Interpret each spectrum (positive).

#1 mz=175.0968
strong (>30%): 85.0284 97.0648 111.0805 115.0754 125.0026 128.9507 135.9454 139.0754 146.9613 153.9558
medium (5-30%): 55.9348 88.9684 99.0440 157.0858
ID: Neutral losses: H2O to 157.0858, 2 H2O to 139.0754, C2H4O2 to 115.0754, CH2O2 + H2O to 111.0805. Fragments with one fitting formula: 85.0284 C4H5O2+. Retention time: 29 s.

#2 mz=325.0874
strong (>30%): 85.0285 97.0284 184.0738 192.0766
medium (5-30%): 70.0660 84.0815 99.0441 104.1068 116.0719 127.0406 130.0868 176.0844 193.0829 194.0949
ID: Fragments with one fitting formula: 116.0719 C5H10NO2+, 104.1068 C5H14NO+, 85.0285 C4H5O2+, 84.0815 C5H10N+, 70.0660 C4H8N+. Retention time: 28 s.

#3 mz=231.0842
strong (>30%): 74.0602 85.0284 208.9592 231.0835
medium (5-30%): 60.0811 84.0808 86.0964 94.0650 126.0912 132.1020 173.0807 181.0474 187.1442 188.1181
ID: Fragments with one fitting formula: 94.0650 C6H8N+, 84.0808 C5H10N+, 74.0602 C3H8NO+, 60.0811 C3H10N+. Retention time: 29 s.

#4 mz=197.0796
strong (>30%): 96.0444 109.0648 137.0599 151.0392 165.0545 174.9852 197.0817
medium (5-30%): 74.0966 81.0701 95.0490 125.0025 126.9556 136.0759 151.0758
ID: Neutral losses: CH4O to 165.0545, C2H4O2 to 137.0599. Fragments with one fitting formula: 81.0701 C6H9+. Retention time: 29 s.

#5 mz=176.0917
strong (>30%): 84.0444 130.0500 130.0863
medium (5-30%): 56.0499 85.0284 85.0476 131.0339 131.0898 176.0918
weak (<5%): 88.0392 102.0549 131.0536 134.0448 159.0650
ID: Likely Poly(gamma-ethyl L-glutamate), CCOC(=O)CCC(N)C(=O)O (C7H13NO4, [M+H]+). Retention time: 21 s.
Ranked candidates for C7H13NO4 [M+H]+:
- 0.76 Poly(gamma-ethyl L-glutamate), CCOC(=O)CCC(N)C(=O)O
- 0.24 other
Peak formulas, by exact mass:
- 176.0918 precursor
- 159.0650 C7H11O4+ (loss of NH3)
- 131.0339 C5H7O4+ (loss of C2H7N)
- 130.0863 C6H12NO2+ (loss of CH2O2)
- 130.0500 C5H8NO3+ (loss of C2H6O)
- 102.0549 C4H8NO2+ (*CCC(N)C(=O)O)
- 88.0392 C3H6NO2+ (loss of C4H8O2)
- 85.0284 C4H5O2+ (loss of C3H9NO2)
- 84.0444 C4H6NO+ (loss of C3H8O3)
- 56.0499 C3H6N+ (loss of C4H8O4)

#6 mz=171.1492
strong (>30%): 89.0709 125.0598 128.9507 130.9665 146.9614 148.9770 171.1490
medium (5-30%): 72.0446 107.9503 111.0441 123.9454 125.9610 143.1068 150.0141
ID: Ion formula probably C9H19N2O+. Some main peaks are unassigned, so the spectrum may be mixed. Retention time: 28 s.

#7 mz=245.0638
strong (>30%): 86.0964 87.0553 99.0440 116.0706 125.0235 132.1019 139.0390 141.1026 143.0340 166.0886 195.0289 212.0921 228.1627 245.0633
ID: Fragments with one fitting formula: 87.0553 C3H7N2O+. Retention time: 31 s.

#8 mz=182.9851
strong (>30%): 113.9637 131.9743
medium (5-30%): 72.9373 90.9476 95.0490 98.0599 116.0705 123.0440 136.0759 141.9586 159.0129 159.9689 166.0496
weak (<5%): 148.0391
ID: Reads as inorganic or metal-containing ion. Retention time: 25 s.

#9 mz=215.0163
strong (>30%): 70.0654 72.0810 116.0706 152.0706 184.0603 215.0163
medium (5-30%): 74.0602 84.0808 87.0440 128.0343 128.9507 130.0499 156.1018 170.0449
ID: Fragments with one fitting formula: 87.0440 C4H7O2+. Retention time: 20 s.

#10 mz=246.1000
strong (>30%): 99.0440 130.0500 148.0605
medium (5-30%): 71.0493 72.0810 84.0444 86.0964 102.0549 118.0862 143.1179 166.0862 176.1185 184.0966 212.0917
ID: Fragments with one fitting formula: 118.0862 C5H12NO2+, 102.0549 C4H8NO2+, 86.0964 C5H12N+, 84.0444 C4H6NO+, 72.0810 C4H10N+. Retention time: 26 s.

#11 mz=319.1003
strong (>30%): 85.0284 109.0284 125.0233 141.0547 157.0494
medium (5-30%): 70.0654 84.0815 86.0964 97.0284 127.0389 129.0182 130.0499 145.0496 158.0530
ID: Neutral losses: C6H10O5 to 157.0494. Fragments with one fitting formula: 130.0499 C5H8NO3+, 86.0964 C5H12N+, 85.0284 C4H5O2+, 84.0815 C5H10N+, 70.0654 C4H8N+. Retention time: 24 s.

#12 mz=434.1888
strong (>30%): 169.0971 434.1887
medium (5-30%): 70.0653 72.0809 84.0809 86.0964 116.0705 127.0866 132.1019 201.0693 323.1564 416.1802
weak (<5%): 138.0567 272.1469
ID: Likely formula C17H31N5O4S2 ([M+H]+, ion C17H32N5O4S2+). A better scan would help confirm this. Retention time: 22 s.
Peak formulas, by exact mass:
- 434.1887 precursor
- 416.1802 C17H30N5O3S2+ (loss of H2O)
- 169.0971 C8H13N2O2+
- 132.1019 C6H14NO2+
- 127.0866 C6H11N2O+
- 116.0705 C5H10NO2+
- 86.0964 C5H12N+
- 84.0809 C5H10N+
- 72.0809 C4H10N+
- 70.0653 C4H8N+

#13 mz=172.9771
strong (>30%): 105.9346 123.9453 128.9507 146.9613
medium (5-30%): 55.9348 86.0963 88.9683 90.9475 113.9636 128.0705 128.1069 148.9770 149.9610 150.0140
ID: Reads as inorganic or metal-containing ion. Retention time: 24 s.

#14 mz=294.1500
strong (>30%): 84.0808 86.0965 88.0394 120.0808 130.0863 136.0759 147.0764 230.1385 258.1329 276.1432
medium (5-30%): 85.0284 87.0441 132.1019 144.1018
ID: Fragments with one fitting formula: 120.0808 C8H10N+, 88.0394 C3H6NO2+, 87.0441 C4H7O2+, 86.0965 C5H12N+, 85.0284 C4H5O2+, 84.0808 C5H10N+. Retention time: 23 s.

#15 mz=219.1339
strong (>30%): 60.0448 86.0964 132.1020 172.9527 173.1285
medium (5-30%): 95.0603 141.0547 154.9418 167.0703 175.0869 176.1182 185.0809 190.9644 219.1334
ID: [M+H]+ of C9H18N2O4; a weak lead is Serylleucine, CC(C)CC(NC(=O)C(N)CO)C(=O)O or something close to it. Class: Carboxylic acids and derivatives. A better scan would help confirm this. Retention time: 28 s.
Ranked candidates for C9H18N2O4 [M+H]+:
- 0.18 Serylleucine, CC(C)CC(NC(=O)C(N)CO)C(=O)O
- 0.17 Ser-Ile, CCC(C)C(NC(=O)C(N)CO)C(=O)O
- 0.65 other
Peak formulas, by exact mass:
- 219.1334 precursor
- 173.1285 C8H17N2O2+ (loss of CH2O2)
- 141.0547 C7H9O3+ (loss of C2H10N2O)
- 132.1020 C6H14NO2+ (loss of C3H5NO2)
- 95.0603 C5H7N2+ (loss of C4H12O4)
- 86.0964 C5H12N+ (loss of C4H7NO4)
- 60.0448 C2H6NO+ (loss of C7H13NO3)

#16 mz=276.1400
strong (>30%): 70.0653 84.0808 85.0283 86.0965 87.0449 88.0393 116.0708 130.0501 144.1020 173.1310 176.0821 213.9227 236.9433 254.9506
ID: Fragments with one fitting formula: 130.0501 C5H8NO3+, 116.0708 C5H10NO2+, 88.0393 C3H6NO2+, 87.0449 C4H7O2+, 86.0965 C5H12N+, 84.0808 C5H10N+, 70.0653 C4H8N+. Retention time: 24 s.

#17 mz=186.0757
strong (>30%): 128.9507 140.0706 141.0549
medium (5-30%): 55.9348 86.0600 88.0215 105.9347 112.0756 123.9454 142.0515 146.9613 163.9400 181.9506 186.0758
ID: Composition C8H12NO4+; not identified further. A better scan would help confirm this. Retention time: 25 s.

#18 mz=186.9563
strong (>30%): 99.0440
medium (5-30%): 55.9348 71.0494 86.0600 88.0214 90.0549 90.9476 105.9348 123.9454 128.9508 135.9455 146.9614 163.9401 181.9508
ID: Likely iron adduct ion: FeC4H5NO4+. Retention time: 29 s.

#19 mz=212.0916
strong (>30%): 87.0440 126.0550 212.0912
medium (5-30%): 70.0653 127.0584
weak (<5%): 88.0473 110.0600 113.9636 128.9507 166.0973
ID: Likely formula C10H13NO4 ([M+H]+, ion C10H14NO4+). Retention time: 22 s.
Ranked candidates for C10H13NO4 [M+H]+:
- 0.12 4-(3-hydroxy-2-methyl-4-oxo-1-pyridinyl)butanoic acid, Cc1c(O)c(=O)ccn1CCCC(=O)O
- 0.04 4-[5-hydroxy-2-(hydroxymethyl)pyridin-1-ium-1-yl]butanoate, O=C([O-])CCC[n+]1cc(O)ccc1CO
- 0.84 other
Peak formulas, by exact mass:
- 212.0912 precursor
- 126.0550 C6H8NO2+ (loss of C4H6O2)
- 87.0440 C4H7O2+ (loss of C6H7NO2)
- 70.0653 C4H8N+ (loss of C6H6O4)

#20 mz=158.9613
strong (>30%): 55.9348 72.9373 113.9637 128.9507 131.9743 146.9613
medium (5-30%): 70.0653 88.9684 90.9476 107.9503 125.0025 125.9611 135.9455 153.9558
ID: Reads as inorganic or metal-containing ion. Retention time: 27 s.

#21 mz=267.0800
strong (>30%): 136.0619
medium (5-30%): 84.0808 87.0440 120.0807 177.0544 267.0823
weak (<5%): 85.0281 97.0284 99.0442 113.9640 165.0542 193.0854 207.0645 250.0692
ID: Candidate ion formulas, none certain: C12H15N2O3S+ (score 0.61, explains 89%). If right, neutral C12H14N2O3S, [M+H]+. If C12H15N2O3S+: fragments: 193.0854 C11H13O3+, 177.0544 C10H9O3+, 165.0542 C9H9O3+, 120.0807 C8H10N+, 87.0440 C4H7O2+, 85.0281 C4H5O2+, 84.0808 C5H10N+. Retention time: 26 s.

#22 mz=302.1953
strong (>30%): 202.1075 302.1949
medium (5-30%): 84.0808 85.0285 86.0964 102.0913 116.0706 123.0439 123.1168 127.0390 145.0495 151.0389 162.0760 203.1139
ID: [M+H]+ of C15H27NO5; best candidate, uncertain: CC1(C)CC(OC(=O)CCC(=O)O)CC(C)(C)N1CCO. A better scan would help confirm this. Retention time: 29 s.
Ranked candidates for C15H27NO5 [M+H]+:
- 0.54 CC1(C)CC(OC(=O)CCC(=O)O)CC(C)(C)N1CCO
- 0.46 other
Peak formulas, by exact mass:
- 302.1949 precursor
- 202.1075 C9H16NO4+ (loss of C6H12O)
- 162.0760 C6H12NO4+ (loss of C9H16O)
- 151.0389 C8H7O3+ (loss of C7H21NO2)
- 145.0495 C6H9O4+ (loss of C9H19NO)
- 127.0390 C6H7O3+ (loss of C9H21NO2)
- 123.1168 C9H15+ (loss of C6H13NO5)
- 123.0439 C7H7O2+ (loss of C8H21NO3)
- 116.0706 C5H10NO2+ (loss of C10H18O3)
- 102.0913 C5H12NO+
- 86.0964 C5H12N+
- 85.0285 C4H5O2+
- 84.0808 C5H10N+

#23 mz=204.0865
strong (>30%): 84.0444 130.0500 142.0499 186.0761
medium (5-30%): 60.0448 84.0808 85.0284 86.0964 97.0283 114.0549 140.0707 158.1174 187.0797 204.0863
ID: Likely formula C8H13NO5 ([M+H]+, ion C8H14NO5+). Class: Carboxylic acids and derivatives. Retention time: 20 s.
Peak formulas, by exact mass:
- 204.0863 precursor
- 186.0761 C8H12NO4+ (loss of H2O)
- 142.0499 C6H8NO3+ (loss of C2H6O2)
- 140.0707 C7H10NO2+ (loss of CH2O2 + H2O)
- 130.0500 C5H8NO3+ (loss of C3H6O2)
- 114.0549 C5H8NO2+ (loss of C3H6O3)
- 97.0283 C5H5O2+ (loss of C3H9NO3)
- 86.0964 C5H12N+ (loss of C3H2O5)
- 85.0284 C4H5O2+ (loss of C4H9NO3)
- 84.0808 C5H10N+ (loss of C3H4O5)
- 84.0444 C4H6NO+ (loss of C4H8O4)
- 60.0448 C2H6NO+ (loss of C6H8O4)

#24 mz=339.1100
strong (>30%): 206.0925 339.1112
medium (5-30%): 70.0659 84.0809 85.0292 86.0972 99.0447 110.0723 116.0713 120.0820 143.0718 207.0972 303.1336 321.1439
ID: Neutral losses: HCl to 303.1336. Fragments with one fitting formula: 116.0713 C5H10NO2+, 86.0972 C5H12N+, 85.0292 C4H5O2+, 84.0809 C5H10N+, 70.0659 C4H8N+. Retention time: 30 s.

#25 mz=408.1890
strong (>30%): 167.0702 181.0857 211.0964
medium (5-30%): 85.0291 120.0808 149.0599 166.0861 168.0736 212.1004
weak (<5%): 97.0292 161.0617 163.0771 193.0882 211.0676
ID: Composition C17H30NO10+; not identified further. A better scan would help confirm this. Retention time: 27 s.
Peak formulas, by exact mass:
- 211.0964 C11H15O4+ (loss of C6H15NO6)
- 181.0857 C10H13O3+
- 167.0702 C9H11O3+
- 166.0861 C9H12NO2+
- 149.0599 C9H9O2+
- 97.0292 C5H5O2+
- 85.0291 C4H5O2+

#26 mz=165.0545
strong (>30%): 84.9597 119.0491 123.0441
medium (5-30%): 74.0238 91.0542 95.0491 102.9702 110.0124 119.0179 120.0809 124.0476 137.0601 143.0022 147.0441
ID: Neutral losses: H2O to 147.0441, C2H2O to 123.0441, CH2O2 to 119.0491. Fragments with one fitting formula: 91.0542 C7H7+. Retention time: 21 s.

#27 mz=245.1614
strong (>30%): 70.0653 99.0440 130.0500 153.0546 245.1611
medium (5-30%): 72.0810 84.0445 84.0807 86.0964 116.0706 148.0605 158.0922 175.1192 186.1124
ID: Likely formula C10H20N4O3 ([M+H]+, ion C10H21N4O3+). A better scan would help confirm this. Retention time: 23 s.
Peak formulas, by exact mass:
- 245.1611 precursor
- 186.1124 C9H16NO3+ (loss of CH5N3)
- 175.1192 C6H15N4O2+ (loss of C4H6O)
- 158.0922 C6H12N3O2+ (loss of C4H9NO)
- 130.0500 C5H8NO3+ (loss of C5H13N3)
- 116.0706 C5H10NO2+ (loss of C5H11N3O)
- 99.0440 C5H7O2+ (loss of C5H14N4O)
- 86.0964 C5H12N+ (loss of C5H9N3O3)
- 84.0807 C5H10N+ (loss of C5H11N3O3)
- 84.0445 C4H6NO+ (loss of C6H15N3O2)
- 72.0810 C4H10N+ (loss of C6H11N3O3)
- 70.0653 C4H8N+ (loss of C6H13N3O3)

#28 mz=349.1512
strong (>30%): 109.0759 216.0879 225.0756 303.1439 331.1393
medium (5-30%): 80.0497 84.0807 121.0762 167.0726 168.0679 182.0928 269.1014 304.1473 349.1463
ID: Ion formula probably C16H21N4O5+. Retention time: 27 s.
Peak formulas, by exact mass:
- 331.1393 C16H19N4O4+ (loss of H2O)
- 303.1439 C15H19N4O3+ (loss of CH2O2)
- 269.1014 C14H13N4O2+ (loss of C2H8O3)
- 225.0756 C11H13O5+ (loss of C5H8N4)
- 216.0879 C9H14NO5+ (loss of C7H7N3)
- 182.0928 C8H12N3O2+ (loss of C8H9NO3)
- 121.0762 C7H9N2+
- 109.0759 C6H9N2+
- 84.0807 C5H10N+
- 80.0497 C5H6N+

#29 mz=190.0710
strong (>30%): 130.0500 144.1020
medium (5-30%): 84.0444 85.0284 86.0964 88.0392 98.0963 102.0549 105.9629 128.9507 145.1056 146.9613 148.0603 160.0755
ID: Composition C7H12NO5+; not identified further. Retention time: 22 s.
Peak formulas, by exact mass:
- 148.0603 C5H10NO4+ (loss of C2H2O)
- 130.0500 C5H8NO3+ (loss of C2H4O2)
- 102.0549 C4H8NO2+ (loss of C3H4O3)
- 88.0392 C3H6NO2+ (loss of C4H6O3)
- 85.0284 C4H5O2+ (loss of C3H7NO3)
- 84.0444 C4H6NO+ (loss of C3H6O4)

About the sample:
Organism or sample type: Homo sapiens
Mass spectrometer: Q Exactive
Preparation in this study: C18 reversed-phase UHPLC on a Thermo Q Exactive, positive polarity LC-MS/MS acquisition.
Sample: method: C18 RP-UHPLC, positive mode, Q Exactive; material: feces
Title: ONR HumanStudy
Keywords: Sleep
